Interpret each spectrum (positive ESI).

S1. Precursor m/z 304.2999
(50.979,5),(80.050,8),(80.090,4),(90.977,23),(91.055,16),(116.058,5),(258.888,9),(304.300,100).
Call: Tentative composition C21H38N+. A better scan would help confirm this. RT 8.6 min.

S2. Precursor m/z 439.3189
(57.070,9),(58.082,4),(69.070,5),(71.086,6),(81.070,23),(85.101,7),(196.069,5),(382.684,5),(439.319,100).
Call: Small ions: 85.101 C6H13+, 81.070 C6H9+, 57.070 C4H9+. RT 8.6 min.

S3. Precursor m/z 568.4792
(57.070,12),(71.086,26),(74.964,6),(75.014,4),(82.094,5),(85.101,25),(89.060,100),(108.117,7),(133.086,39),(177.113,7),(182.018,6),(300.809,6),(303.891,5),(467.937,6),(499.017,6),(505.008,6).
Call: [M+NH4]+ of C30H62O8; a weak lead is CCCCCCCCCCCCCCCCOCCOCCOCCOCCOCCOCCOCCO or something close to it. Class: Organooxygen compounds. RT 8.6 min.
Chance of each structure for C30H62O8 [M+NH4]+: CCCCCCCCCCCCCCCCOCCOCCOCCOCCOCCOCCOCCO (0.63) | something else (0.37)

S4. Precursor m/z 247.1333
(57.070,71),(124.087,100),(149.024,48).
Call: Tentative composition C15H19O3+. RT 8.6 min.

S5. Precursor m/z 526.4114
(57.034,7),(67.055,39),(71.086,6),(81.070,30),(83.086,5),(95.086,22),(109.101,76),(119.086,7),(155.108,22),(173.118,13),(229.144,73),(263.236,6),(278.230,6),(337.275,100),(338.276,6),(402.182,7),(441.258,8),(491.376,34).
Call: Mass differences fit H2O + NH3 to 491.376. C30H56NO6+; most likely C30H52O6 as [M+NH4]+. No structure assigned. Class: Glycerolipids. RT 8.6 min.

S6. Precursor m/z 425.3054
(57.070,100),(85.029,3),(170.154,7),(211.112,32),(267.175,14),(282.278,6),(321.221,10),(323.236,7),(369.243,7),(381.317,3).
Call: Tentative composition C28H41O3+. RT 8.8 min.

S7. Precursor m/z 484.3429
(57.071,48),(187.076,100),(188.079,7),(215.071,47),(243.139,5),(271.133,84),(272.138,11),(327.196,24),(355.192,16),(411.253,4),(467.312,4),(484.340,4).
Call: Small ions: 57.071 C4H9+. Formula candidates: C30H46NO4+ (score 0.89, explains 72%). Top candidate: [M+H]+ of C30H45NO4. RT 8.8 min.

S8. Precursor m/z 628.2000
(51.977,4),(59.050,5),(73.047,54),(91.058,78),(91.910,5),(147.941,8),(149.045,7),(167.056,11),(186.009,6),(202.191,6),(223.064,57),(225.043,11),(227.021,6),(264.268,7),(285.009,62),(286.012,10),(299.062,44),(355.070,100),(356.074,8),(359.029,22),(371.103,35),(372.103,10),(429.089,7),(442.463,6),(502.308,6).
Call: Likely siloxane background ion. RT 8.8 min.

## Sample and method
Source: Mus musculus
Acquired on: Q Exactive
This injection: extract: methanol-water (1:1); material: vagina; sex: female; method: C18 reverse phase, positive ESI, Q Exactive
Title: ABX 3D Mouse Plates 17-21
